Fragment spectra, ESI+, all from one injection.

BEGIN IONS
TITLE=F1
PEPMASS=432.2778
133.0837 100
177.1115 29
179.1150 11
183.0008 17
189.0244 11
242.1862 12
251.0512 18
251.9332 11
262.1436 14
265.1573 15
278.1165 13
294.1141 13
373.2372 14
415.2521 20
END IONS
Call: Best ion formula, uncertain: C18H42NO10+. This spectrum alone may not be enough to confirm it. Some main peaks are unassigned, so the spectrum may be mixed. tR 2.9 min.

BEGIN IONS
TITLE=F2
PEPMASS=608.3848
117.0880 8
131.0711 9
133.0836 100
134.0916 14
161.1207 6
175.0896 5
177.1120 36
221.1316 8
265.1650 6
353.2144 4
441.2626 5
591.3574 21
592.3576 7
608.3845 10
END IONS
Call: Ion formula C26H58NO14+; adduct and structure open. Some main peaks are unassigned, so the spectrum may be mixed. tR 3.2 min.

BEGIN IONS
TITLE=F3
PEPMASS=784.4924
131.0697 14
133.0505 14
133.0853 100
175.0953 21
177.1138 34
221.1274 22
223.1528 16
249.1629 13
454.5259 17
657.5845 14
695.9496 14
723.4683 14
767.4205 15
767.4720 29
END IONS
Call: Best ion formula, uncertain: C34H74NO18+. tR 3.5 min.
Fragment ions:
131.0697 = C6H11O3+
133.0505 = C5H9O4+
133.0853 = C6H13O3+
175.0953 = C8H15O4+
177.1138 = C11H15NO+•
223.1528 = C10H23O5+
249.1629 = C19H21+

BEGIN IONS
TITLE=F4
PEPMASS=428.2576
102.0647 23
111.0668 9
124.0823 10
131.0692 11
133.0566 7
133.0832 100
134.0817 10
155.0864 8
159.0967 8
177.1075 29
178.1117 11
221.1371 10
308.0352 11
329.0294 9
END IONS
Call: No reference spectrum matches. No confident formula. Fragments with one fitting formula: 155.0864 C12H11+, 134.0817 C5H12NO3+. tR 3.6 min.

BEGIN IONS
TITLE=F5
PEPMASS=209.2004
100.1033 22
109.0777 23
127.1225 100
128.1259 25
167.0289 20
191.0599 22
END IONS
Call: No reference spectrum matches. Ranked ion formulas (unconfirmed): C13H25N2+ 0.18. Fragments with one fitting formula: 127.1225 C7H15N2+. tR 3.6 min.

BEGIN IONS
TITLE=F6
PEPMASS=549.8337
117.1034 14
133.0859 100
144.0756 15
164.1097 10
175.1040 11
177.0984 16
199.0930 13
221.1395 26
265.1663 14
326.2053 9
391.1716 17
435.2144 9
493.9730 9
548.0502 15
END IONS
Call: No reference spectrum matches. No confident formula. Fragments with one fitting formula: 144.0756 C5H10N3O2+, 117.1034 C5H13N2O+. tR 3.8 min.

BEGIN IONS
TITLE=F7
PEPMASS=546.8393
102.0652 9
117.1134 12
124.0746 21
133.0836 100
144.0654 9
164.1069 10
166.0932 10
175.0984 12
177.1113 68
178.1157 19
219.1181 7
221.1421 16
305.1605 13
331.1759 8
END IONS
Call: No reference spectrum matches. No confident formula. Fragments with one fitting formula: 144.0654 C6H10NO3+, 117.1134 C4H13N4+, 102.0652 C3H8N3O+. tR 3.8 min.

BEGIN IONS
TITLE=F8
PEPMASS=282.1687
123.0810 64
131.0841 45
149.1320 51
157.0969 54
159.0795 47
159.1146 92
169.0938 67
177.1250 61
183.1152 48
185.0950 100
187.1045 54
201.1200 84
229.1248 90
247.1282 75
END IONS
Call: [M+H]+ of C15H23NO4; best candidate, uncertain: Cycloheximide, CC1CC(C)C(=O)C(C(O)CC2CC(=O)NC(=O)C2)C1. Some main peaks are unassigned, so the spectrum may be mixed. tR 3.8 min.

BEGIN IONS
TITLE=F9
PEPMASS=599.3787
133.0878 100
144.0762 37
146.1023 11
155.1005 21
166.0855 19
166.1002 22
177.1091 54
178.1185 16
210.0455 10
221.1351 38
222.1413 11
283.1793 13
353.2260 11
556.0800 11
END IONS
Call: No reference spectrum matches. No confident formula. Fragments with one fitting formula: 144.0762 C5H10N3O2+. tR 3.8 min.

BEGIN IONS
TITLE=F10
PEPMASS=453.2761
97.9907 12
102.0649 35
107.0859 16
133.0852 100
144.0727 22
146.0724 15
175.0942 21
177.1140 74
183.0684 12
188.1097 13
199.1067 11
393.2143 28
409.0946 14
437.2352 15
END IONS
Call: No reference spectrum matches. No confident formula. Fragments with one fitting formula: 107.0859 C8H11+. tR 3.9 min.

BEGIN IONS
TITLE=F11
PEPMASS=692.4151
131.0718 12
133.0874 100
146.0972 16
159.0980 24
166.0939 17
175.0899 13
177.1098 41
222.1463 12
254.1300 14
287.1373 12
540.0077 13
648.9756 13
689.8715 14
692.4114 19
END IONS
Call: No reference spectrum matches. No confident formula. Fragments with one fitting formula: 146.0972 C10H12N+. tR 4.0 min.

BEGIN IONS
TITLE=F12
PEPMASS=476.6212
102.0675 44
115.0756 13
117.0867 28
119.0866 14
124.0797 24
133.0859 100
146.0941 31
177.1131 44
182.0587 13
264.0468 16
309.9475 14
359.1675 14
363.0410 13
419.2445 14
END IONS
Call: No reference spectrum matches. No confident formula. Fragments with one fitting formula: 119.0866 C9H11+. tR 4.0 min.

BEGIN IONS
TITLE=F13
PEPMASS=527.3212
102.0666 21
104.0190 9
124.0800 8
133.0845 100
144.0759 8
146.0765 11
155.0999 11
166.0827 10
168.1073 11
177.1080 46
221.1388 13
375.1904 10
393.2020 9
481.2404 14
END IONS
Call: Best ion formula, uncertain: C28H47O9+. This scan alone may not settle the call. tR 4.3 min.

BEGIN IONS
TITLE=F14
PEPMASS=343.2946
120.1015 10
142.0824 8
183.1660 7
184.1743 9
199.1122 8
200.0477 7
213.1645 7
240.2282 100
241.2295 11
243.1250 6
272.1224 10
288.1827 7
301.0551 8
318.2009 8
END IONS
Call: Best ion formula, uncertain: C19H39N2O3+. Some main peaks are unassigned, so the spectrum may be mixed. tR 4.9 min.

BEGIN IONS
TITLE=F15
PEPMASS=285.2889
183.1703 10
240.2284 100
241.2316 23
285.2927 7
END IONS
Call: Best ion formula, uncertain: C17H37N2O+. This scan alone may not settle the call. Some main peaks are unassigned, so the spectrum may be mixed. tR 4.9 min.

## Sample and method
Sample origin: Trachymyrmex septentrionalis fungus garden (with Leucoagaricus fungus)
MS platform: maXis
Extract: dichloromethane-methanol 2:1
Setting: North Carolina (colony collection site)
Latitude and longitude as deposited: 34.39 N, 79.00 W
Method: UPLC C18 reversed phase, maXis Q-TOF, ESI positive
Health: healthy
Material: fungus garden
Dataset: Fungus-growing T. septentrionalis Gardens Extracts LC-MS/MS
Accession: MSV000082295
